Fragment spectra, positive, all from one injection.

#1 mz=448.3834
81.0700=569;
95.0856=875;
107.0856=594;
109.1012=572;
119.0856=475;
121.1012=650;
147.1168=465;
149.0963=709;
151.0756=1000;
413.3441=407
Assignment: Low-mass fragments fit 147.1168 C11H15+, 121.1012 C9H13+, 119.0856 C9H11+, 109.1012 C8H13+, 107.0856 C8H11+, 95.0856 C7H11+, 81.0700 C6H9+. Retention 335 s.

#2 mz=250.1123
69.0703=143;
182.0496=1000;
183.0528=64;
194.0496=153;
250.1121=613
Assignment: [M+H]+ of C11H15N5S; best candidate, uncertain: N-(3-methylbut-2-enyl)-2-methylsulfanyl-7H-purin-6-amine, CSc1nc(NCC=C(C)C)c2[nH]cnc2n1. Retention 217 s.
Assigned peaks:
  69.0703: C5H9+
  182.0496: C6H8N5S+
  194.0496: C7H8N5S+
  250.1121: precursor
Structure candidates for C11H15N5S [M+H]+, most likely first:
  N-(3-methylbut-2-enyl)-2-methylsulfanyl-7H-purin-6-amine, CSc1nc(NCC=C(C)C)c2[nH]cnc2n1 (0.62)
  other (0.38)

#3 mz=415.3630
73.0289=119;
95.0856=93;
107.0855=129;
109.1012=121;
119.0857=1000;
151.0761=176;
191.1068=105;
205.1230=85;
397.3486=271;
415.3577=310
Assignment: Low-mass fragments fit 119.0857 C9H11+, 109.1012 C8H13+, 107.0855 C8H11+, 95.0856 C7H11+, 73.0289 C3H5O2+. Retention 363 s.

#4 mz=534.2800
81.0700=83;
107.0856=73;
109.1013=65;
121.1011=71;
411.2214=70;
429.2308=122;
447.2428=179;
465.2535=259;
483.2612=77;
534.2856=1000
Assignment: Low-mass fragments fit 121.1011 C9H13+, 109.1013 C8H13+, 107.0856 C8H11+, 81.0700 C6H9+. Retention 223 s.

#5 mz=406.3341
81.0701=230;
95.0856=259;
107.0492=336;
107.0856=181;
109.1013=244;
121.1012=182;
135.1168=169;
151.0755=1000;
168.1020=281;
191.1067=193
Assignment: Low-mass fragments fit 135.1168 C10H15+, 121.1012 C9H13+, 109.1013 C8H13+, 107.0856 C8H11+, 95.0856 C7H11+, 81.0701 C6H9+. Ranked ion formulas (unconfirmed): C25H44NO3+ (96% of fragment height). Retention 331 s.

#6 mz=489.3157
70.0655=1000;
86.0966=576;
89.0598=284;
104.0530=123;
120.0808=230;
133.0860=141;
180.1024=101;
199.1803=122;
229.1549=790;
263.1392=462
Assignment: Low-mass fragments fit 120.0808 C8H10N+, 89.0598 C4H9O2+, 86.0966 C5H12N+, 70.0655 C4H8N+. Ranked ion formulas (unconfirmed): C24H45N2O8+ (92% of fragment height). Retention 177 s.

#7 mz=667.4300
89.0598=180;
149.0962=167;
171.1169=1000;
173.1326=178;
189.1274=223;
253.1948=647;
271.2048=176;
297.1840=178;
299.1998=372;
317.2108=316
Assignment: Low-mass fragments fit 173.1326 C13H17+, 171.1169 C13H15+, 89.0598 C4H9O2+. Retention 321 s.

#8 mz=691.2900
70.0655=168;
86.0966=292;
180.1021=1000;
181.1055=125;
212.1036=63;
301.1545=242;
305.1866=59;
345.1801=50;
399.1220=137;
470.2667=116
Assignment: Low-mass fragments fit 86.0966 C5H12N+, 70.0655 C4H8N+. Retention 194 s.

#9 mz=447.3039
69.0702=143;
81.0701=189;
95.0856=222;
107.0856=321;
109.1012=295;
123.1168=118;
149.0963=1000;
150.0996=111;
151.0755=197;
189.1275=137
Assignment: Low-mass fragments fit 123.1168 C9H15+, 109.1012 C8H13+, 107.0856 C8H11+, 95.0856 C7H11+, 81.0701 C6H9+, 69.0702 C5H9+. Ranked ion formulas (unconfirmed): C22H43N2O7+ (88% of fragment height). Retention 319 s.

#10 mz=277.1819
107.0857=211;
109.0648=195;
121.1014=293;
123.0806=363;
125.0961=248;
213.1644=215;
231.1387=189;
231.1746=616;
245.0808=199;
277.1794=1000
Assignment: [M+H]+ of C17H24O3; best candidate, uncertain: 13-Keto-8(14)-Podocarpen-18-oic acid, CC1(C(=O)O)CCCC2(C)C3CCC(=O)C=C3CCC12. Retention 196 s.
Assigned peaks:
  107.0857: C8H11+
  109.0648: C7H9O+
  121.1014: C9H13+
  123.0806: C8H11O+
  125.0961: C8H13O+
  213.1644: C16H21+
  231.1387: C15H19O2+
  231.1746: C16H23O+
  277.1794: precursor
Structure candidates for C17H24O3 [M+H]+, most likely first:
  13-Keto-8(14)-Podocarpen-18-oic acid, CC1(C(=O)O)CCCC2(C)C3CCC(=O)C=C3CCC12 (0.56)
  CC1(C(=O)O)CCC2C(CCC3=CC(=O)CCC32C)C1 (0.04)
  CC(C)=C1CC(C)(C(=O)O)C23CCCC12CC(=O)CC3 (0.03)
  other (0.37)

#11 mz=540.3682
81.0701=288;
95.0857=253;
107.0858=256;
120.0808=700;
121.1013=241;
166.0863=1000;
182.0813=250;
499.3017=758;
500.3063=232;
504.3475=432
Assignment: Likely Phenylalanine conjugated chenodeoxycholic acid, CC(CCC(=O)NC(Cc1ccccc1)C(=O)O)C1CCC2C3C(O)CC4CC(O)CCC4(C)C3CCC12C or a close isomer (C33H49NO5, [M+H]+). Class: Steroids and steroid derivatives. Retention 306 s.
Assigned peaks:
  81.0701: C6H9+
  95.0857: C7H11+
  107.0858: C8H11+
  120.0808: C8H10N+
  121.1013: C9H13+
  166.0863: C9H12NO2+
  182.0813: C9H12NO3+
  504.3475: C33H46NO3+
Structure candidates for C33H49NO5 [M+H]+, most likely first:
  Phe-DCA, CC(CCC(=O)NC(Cc1ccccc1)C(=O)O)C1CCC2C3CCC4CC(O)CCC4(C)C3CC(O)C12C (0.09)
  Phenylalanine conjugated chenodeoxycholic acid, CC(CCC(=O)NC(Cc1ccccc1)C(=O)O)C1CCC2C3C(O)CC4CC(O)CCC4(C)C3CCC12C (0.07)
  other (0.84)

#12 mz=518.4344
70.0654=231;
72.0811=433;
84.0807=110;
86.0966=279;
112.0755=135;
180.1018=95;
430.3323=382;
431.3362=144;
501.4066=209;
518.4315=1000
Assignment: Likely formula C31H55N3O3 ([M+H]+, ion C31H56N3O3+). Retention 188 s.
Assigned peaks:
  70.0654: C4H8N+
  72.0811: C4H10N+
  84.0807: C5H10N+
  86.0966: C5H12N+
  112.0755: C6H10NO+
  180.1018: C10H14NO2+
  430.3323: C27H44NO3+
  501.4066: C31H53N2O3+
  518.4315: precursor
Structure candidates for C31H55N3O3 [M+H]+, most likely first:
  CC(=CCC(=O)NCCCNCCCCN)C1CCC2C3C(O)CC4CC(O)CCC4(C)C3CCC12C (in silico) (0.10)
  other (0.90)

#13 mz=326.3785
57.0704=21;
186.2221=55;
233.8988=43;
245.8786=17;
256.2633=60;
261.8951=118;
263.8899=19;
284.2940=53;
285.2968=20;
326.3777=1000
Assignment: Best ion formula, uncertain: C22H48N+. Retention 360 s.

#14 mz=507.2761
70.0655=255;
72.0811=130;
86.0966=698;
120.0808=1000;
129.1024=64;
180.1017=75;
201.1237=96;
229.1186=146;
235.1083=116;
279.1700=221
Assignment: Low-mass fragments fit 120.0808 C8H10N+, 86.0966 C5H12N+, 72.0811 C4H10N+, 70.0655 C4H8N+. Retention 178 s.

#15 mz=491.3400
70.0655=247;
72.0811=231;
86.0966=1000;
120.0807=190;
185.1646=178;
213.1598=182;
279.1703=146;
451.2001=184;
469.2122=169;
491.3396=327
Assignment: Low-mass fragments fit 120.0807 C8H10N+, 86.0966 C5H12N+, 72.0811 C4H10N+, 70.0655 C4H8N+. Retention 183 s.

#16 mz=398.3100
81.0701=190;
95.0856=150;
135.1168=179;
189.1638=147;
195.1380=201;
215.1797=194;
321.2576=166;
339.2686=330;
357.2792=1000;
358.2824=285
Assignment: Low-mass fragments fit 135.1168 C10H15+, 95.0856 C7H11+, 81.0701 C6H9+. Retention 297 s.

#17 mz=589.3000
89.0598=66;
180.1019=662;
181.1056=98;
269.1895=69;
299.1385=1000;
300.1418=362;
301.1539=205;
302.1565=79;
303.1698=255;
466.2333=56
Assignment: Tentatively C=CC1=C(C)C(Cc2[nH]c(Cc3[nH]c(C=C4NC(=O)C(C)=C4CC)c(C)c3CCC(=O)O)c(CCC(=O)O)c2C)NC1=O or a related isomer (C33H40N4O6, [M+H]+). Retention 320 s.
Assigned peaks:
  180.1019: C10H14NO2+
  269.1895: C19H25O+
  299.1385: C17H19N2O3+
  301.1539: C17H21N2O3+
  303.1698: C17H23N2O3+
  466.2333: C26H32N3O5+

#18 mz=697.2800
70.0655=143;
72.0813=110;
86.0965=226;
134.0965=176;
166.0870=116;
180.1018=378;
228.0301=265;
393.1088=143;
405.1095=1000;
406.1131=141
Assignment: Low-mass fragments fit 134.0965 C9H12N+, 86.0965 C5H12N+, 72.0813 C4H10N+, 70.0655 C4H8N+. Retention 205 s.

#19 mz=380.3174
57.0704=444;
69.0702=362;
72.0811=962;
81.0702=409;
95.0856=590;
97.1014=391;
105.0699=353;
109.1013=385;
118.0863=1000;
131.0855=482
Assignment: A weak lead: FA 18:2 amide of norvaline, C23H41NO3, [M+H]+. Retention 336 s.
Assigned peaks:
  57.0704: C4H9+
  69.0702: C5H9+
  72.0811: C4H10N+
  81.0702: C6H9+
  95.0856: C7H11+
  97.1014: C7H13+
  105.0699: C8H9+
  109.1013: C8H13+
  118.0863: C5H12NO2+
  131.0855: C10H11+

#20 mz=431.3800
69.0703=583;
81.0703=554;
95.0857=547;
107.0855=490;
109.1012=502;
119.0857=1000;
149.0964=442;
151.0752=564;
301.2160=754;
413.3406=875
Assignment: Low-mass fragments fit 119.0857 C9H11+, 109.1012 C8H13+, 107.0855 C8H11+, 95.0857 C7H11+, 81.0703 C6H9+, 69.0703 C5H9+. Retention 345 s.

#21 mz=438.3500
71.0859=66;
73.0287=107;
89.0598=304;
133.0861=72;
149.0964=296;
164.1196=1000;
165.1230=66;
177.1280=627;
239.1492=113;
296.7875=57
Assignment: Low-mass fragments fit 89.0598 C4H9O2+, 73.0287 C3H5O2+, 71.0859 C5H11+. Ranked ion formulas (unconfirmed): C26H49NO2P+ (68% of fragment height). Retention 373 s.

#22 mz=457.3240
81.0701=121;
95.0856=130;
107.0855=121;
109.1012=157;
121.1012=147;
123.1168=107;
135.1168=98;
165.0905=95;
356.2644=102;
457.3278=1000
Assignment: Low-mass fragments fit 135.1168 C10H15+, 123.1168 C9H15+, 121.1012 C9H13+, 109.1012 C8H13+, 107.0855 C8H11+, 95.0856 C7H11+, 81.0701 C6H9+. Retention 330 s.

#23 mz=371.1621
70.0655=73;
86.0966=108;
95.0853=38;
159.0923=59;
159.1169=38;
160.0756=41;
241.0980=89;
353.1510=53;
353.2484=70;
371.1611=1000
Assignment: Losses from the precursor: H2O to 353.1510. Low-mass fragments fit 159.1169 C12H15+, 95.0853 C7H11+, 86.0966 C5H12N+, 70.0655 C4H8N+. Ranked ion formulas (unconfirmed): C20H23N2O5+ (89% of fragment height); C17H27N2O5S+ (90% of fragment height). Retention 172 s.

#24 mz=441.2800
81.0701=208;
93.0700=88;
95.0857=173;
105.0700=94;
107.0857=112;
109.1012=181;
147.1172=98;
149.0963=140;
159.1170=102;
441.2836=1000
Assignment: Best ion formula, uncertain: C20H43NO7P+. The selected precursor is its M+1 isotope peak. Retention 258 s.

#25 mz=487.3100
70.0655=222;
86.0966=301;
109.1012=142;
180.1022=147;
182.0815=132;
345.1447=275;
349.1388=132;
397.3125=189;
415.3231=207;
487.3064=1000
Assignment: Low-mass fragments fit 109.1012 C8H13+, 86.0966 C5H12N+, 70.0655 C4H8N+. Retention 183 s.

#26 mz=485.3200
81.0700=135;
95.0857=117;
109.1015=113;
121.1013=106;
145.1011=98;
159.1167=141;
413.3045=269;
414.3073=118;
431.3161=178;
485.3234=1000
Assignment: Low-mass fragments fit 159.1167 C12H15+, 145.1011 C11H13+, 121.1013 C9H13+, 109.1015 C8H13+, 95.0857 C7H11+, 81.0700 C6H9+. Retention 260 s.

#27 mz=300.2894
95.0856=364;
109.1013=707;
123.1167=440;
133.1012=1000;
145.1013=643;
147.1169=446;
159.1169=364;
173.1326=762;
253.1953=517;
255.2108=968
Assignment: Tentatively Palmitoylethanolamide, CCCCCCCCCCCCCCCC(=O)NCCO or a related isomer (C18H37NO2, [M+H]+). This scan alone may not settle the call. Retention 333 s.
Assigned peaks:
  95.0856: C7H11+
  109.1013: C8H13+
  123.1167: C9H15+
  133.1012: C10H13+
  147.1169: C11H15+
Structure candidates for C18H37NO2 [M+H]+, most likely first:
  Palmitoylethanolamide, CCCCCCCCCCCCCCCC(=O)NCCO (0.55)
  N-(3-hydroxypropyl)pentadecanamide, CCCCCCCCCCCCCCC(=O)NCCCO (0.03)
  other (0.42)

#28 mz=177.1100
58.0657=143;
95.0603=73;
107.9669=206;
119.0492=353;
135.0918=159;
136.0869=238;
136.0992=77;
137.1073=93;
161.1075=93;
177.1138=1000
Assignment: Low-mass fragments fit 95.0603 C5H7N2+, 58.0657 C3H8N+. Retention 453 s.

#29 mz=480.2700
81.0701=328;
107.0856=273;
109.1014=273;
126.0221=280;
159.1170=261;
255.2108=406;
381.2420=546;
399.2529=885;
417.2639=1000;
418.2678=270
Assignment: Low-mass fragments fit 159.1170 C12H15+, 109.1014 C8H13+, 107.0856 C8H11+, 81.0701 C6H9+. Retention 215 s.

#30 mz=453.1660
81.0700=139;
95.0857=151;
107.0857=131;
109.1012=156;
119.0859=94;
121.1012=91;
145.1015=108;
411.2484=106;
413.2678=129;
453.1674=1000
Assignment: Low-mass fragments fit 145.1015 C11H13+, 121.1012 C9H13+, 119.0859 C9H11+, 109.1012 C8H13+, 107.0857 C8H11+, 95.0857 C7H11+, 81.0700 C6H9+. Ranked ion formulas (unconfirmed): C22H30O8P+ (76% of fragment height). Retention 291 s.

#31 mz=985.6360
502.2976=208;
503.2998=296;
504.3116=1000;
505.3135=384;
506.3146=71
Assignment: Best ion formula, uncertain: C54H94N2NaO8S2+. Another ion of the same compound would help confirm this. Retention 254 s.

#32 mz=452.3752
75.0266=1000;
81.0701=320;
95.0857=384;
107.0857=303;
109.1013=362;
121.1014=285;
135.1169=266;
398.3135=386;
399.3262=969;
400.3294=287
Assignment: Likely formula C27H46O4 ([M+NH4]+, ion C27H50NO4+). Class: Steroids and steroid derivatives. Retention 323 s.
Assigned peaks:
  81.0701: C6H9+
  95.0857: C7H11+
  107.0857: C8H11+
  109.1013: C8H13+
  121.1014: C9H13+
  135.1169: C10H15+
  399.3262: C27H43O2+
Structure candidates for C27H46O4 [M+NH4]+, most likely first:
  3beta,7beta-Dihydroxy-5beta-cholestan-26-oic acid, CC(CCCC(C)C1CCC2C3C(O)CC4CC(O)CCC4(C)C3CCC12C)C(=O)O (0.29)
  3beta,12alpha-Dihydroxy-5beta-cholestan-26-oic acid, CC(CCCC(C)C1CCC2C3CCC4CC(O)CCC4(C)C3CC(O)C12C)C(=O)O (0.10)
  other (0.61)

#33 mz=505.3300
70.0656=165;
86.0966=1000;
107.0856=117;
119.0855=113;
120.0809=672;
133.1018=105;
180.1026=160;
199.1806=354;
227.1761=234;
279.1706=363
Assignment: Low-mass fragments fit 133.1018 C10H13+, 120.0809 C8H10N+, 119.0855 C9H11+, 107.0856 C8H11+, 86.0966 C5H12N+, 70.0656 C4H8N+. Retention 196 s.

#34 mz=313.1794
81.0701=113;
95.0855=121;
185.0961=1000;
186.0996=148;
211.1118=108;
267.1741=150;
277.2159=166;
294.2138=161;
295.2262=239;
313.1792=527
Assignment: Likely formula C20H24O3 ([M+H]+, ion C20H25O3+). Retention 304 s.
Assigned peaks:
  81.0701: C6H9+
  95.0855: C7H11+
  185.0961: C13H13O+
  211.1118: C15H15O+
  267.1741: C19H23O+
  313.1792: precursor
Structure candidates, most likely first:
  Cc1c2c(cc3occc13)C1(C)CCCC(C)(C(=O)O)C1CC2 as [M+H]+ (0.07)
  C=C(CO)c1ccc2c(c1)C(O)CC1C(C)(C(=O)O)CCCC21C as [M+H-H2O]+ (0.04)
  other (0.89)

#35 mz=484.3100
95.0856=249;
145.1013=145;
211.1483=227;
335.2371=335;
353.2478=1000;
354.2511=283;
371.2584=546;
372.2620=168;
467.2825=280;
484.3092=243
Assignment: Best ion formula, uncertain: C26H46NO5S+. This scan alone may not settle the call. Retention 195 s.
Assigned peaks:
  95.0856: C7H11+
  145.1013: C11H13+
  211.1483: C16H19+
  335.2371: C24H31O+
  353.2478: C24H33O2+
  371.2584: C24H35O3+
  467.2825: C26H43O5S+
  484.3092: precursor

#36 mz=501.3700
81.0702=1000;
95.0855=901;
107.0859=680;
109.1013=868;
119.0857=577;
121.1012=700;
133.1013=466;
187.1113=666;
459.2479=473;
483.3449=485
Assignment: Low-mass fragments fit 133.1013 C10H13+, 121.1012 C9H13+, 119.0857 C9H11+, 109.1013 C8H13+, 107.0859 C8H11+, 95.0855 C7H11+, 81.0702 C6H9+. Ranked ion formulas (unconfirmed): C28H54O5P+ (86% of fragment height); C30H49N2O4+ (86% of fragment height). Retention 311 s.

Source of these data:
Organism: Rattus norvegicus
Instrument: Q Exactive
Material: feces
Dataset: ONR RatStudy
MassIVE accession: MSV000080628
